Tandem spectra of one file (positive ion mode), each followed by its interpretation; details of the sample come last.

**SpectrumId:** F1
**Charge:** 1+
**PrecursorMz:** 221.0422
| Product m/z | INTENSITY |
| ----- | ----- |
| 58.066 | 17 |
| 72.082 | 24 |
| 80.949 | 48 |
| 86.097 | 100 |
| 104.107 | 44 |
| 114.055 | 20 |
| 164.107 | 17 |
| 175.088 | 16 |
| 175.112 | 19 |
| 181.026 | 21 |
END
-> Low-mass fragments fit 114.055 C5H8NO2+, 72.082 C4H10N+. RT 0.7 min.

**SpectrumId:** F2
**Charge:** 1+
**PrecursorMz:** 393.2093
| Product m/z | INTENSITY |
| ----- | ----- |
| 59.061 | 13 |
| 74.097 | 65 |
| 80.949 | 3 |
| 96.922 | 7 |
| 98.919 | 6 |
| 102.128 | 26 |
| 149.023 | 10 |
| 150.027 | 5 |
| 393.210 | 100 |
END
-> Low-mass fragments fit 102.128 C6H16N+, 74.097 C4H12N+, 59.061 C2H7N2+. Formula candidates: C14H29N6O7+ (score 0.11, explains 73%). RT 0.7 min.

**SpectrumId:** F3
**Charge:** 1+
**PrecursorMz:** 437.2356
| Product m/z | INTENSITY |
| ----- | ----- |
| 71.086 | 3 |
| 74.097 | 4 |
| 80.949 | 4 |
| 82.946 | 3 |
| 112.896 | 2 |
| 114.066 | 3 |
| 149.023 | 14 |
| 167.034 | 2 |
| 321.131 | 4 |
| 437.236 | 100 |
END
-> Low-mass fragments fit 74.097 C4H12N+, 71.086 C5H11+. RT 0.7 min.

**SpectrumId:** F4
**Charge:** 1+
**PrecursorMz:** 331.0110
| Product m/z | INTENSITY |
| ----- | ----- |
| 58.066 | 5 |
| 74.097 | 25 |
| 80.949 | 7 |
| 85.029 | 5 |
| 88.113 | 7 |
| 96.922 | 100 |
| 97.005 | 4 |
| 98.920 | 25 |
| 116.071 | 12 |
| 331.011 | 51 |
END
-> Best ion formula, uncertain: C7H18KO8P2+. This ion alone may not settle the call. Some main peaks are unassigned, so the spectrum may be mixed. RT 0.7 min.

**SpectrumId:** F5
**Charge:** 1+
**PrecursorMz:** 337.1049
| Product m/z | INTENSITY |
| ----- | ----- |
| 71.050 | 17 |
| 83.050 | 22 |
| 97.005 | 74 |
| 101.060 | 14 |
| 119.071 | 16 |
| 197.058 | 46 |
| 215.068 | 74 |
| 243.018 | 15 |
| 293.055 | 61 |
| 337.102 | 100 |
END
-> Low-mass fragments fit 119.071 C5H11O3+, 83.050 C5H7O+, 71.050 C4H7O+. RT 0.7 min.

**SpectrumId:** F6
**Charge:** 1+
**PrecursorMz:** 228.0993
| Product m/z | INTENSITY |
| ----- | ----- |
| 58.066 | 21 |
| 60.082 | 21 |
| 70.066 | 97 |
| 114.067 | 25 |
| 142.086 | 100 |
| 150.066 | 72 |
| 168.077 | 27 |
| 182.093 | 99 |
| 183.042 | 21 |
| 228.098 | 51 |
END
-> Likely formula C9H13N3O4 ([M+H]+, ion C9H14N3O4+). RT 0.7 min.
Assigned peaks: 228.098 = C9H14N3O4+ precursor | 183.042 = C7H7N2O4+ (loss of C2H7N) | 182.093 = C8H12N3O2+ (loss of CH2O2) | 168.077 = C7H10N3O2+ (loss of C2H4O2) | 150.066 = C7H8N3O+ (loss of C2H6O3) | 142.086 = C7H12NO2+ (loss of C2H2N2O2) | 114.067 = C4H8N3O+ | 70.066 = C4H8N+ | 60.082 = C3H10N+ | 58.066 = C3H8N+

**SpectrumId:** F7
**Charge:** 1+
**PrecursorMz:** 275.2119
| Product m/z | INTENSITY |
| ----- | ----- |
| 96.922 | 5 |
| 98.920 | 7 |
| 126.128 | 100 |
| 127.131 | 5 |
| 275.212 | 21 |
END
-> [M+H]+ of C17H26N2O; a weak lead is Ropivacaine, CCCN1CCCCC1C(=O)Nc1c(C)cccc1C or something close to it. This scan alone may not settle the call. RT 0.7 min.
Chance of each structure for C17H26N2O [M+H]+: Ropivacaine, CCCN1CCCCC1C(=O)Nc1c(C)cccc1C: 36% | none of these: 64%
Assigned peaks: 275.212 = C17H27N2O+ precursor | 126.128 = C8H16N+

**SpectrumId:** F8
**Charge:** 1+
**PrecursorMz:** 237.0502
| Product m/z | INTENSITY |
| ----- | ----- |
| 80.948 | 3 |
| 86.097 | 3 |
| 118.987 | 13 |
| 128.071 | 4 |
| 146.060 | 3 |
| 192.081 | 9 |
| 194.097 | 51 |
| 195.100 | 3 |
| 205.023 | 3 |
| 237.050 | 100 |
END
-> Best ion formula, uncertain: C6H15NaO6P+. This scan alone may not settle the call. RT 0.7 min.

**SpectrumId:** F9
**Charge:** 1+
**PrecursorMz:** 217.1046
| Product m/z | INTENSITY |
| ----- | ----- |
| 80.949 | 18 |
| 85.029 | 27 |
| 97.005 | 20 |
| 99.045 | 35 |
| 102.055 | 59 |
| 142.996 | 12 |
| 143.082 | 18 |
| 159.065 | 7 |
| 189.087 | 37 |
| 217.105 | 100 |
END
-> Low-mass fragments fit 143.082 C6H11N2O2+. RT 0.7 min.

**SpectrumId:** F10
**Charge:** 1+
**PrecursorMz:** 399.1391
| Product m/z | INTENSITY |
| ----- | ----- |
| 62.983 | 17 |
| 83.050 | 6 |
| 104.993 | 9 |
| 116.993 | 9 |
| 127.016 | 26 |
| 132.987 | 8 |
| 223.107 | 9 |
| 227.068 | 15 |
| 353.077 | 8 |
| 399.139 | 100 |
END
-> Precursor loses C6H8O6 to 223.107. Low-mass fragments fit 83.050 C5H7O+. RT 0.7 min.

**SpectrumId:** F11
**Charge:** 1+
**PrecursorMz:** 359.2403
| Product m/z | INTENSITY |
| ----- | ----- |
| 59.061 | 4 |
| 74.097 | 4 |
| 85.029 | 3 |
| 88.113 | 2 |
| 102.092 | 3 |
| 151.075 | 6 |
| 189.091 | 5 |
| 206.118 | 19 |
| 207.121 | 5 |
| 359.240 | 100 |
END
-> The ion is C17H36NaO6+. This ion alone may not settle the call. RT 0.7 min.

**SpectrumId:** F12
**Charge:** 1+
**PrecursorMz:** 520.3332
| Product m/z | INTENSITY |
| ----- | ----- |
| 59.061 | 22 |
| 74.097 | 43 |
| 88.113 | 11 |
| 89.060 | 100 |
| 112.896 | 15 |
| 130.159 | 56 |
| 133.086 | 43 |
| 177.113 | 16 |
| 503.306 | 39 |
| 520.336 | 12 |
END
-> Best ion formula, uncertain: C22H50NO12+. Class: Organooxygen compounds. RT 0.7 min.
Assigned peaks: 520.336 = C22H50NO12+ precursor | 503.306 = C22H47O12+ (loss of NH3) | 177.113 = C8H17O4+ | 133.086 = C6H13O3+ | 89.060 = C4H9O2+

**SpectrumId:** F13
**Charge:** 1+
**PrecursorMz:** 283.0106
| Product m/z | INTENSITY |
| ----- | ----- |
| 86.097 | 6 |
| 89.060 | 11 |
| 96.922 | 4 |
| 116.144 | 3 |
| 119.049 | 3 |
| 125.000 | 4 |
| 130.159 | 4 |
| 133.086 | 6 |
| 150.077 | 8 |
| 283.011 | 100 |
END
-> Low-mass fragments fit 89.060 C4H9O2+. Often a marker: 89.060 (polyethylene glycol unit); isomers are possible. RT 0.7 min.

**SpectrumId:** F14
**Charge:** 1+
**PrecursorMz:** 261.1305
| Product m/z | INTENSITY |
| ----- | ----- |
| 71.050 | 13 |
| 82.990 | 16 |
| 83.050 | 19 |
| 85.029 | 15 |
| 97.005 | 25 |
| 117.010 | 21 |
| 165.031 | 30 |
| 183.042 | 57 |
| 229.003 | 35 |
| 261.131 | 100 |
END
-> Low-mass fragments fit 71.050 C4H7O+. RT 0.7 min.

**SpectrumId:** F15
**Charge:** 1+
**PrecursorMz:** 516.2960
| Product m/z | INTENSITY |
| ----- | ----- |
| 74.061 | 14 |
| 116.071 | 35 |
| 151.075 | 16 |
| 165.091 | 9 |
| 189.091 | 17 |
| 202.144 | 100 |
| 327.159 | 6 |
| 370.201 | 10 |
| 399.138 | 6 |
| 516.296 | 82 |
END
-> [M]+ of C29H42NO7, probably COc1ccc(CC2c3cc(OC)c(OC)cc3CC[N+]2(C)CCC(=O)OCCCCCO)cc1OC. Class: Isoquinolines and derivatives. RT 0.7 min.
Chance of each structure for C29H42NO7 [M]+: COc1ccc(CC2c3cc(OC)c(OC)cc3CC[N+]2(C)CCC(=O)OCCCCCO)cc1OC: 76% | none of these: 24%
Assigned peaks: 516.296 = C29H42NO7+ precursor | 370.201 = C22H28NO4+ | 327.159 = C20H23O4+ | 202.144 = C10H20NO3+ | 189.091 = C12H13O2+ | 165.091 = C10H13O2+ | 151.075 = C9H11O2+ | 116.071 = C5H10NO2+ | 74.061 = C3H8NO+

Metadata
Sample metadata: run type: pooled QC
Title: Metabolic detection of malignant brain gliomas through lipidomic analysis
Tags: Malignant brain gliomas, Lipidomics
MassIVE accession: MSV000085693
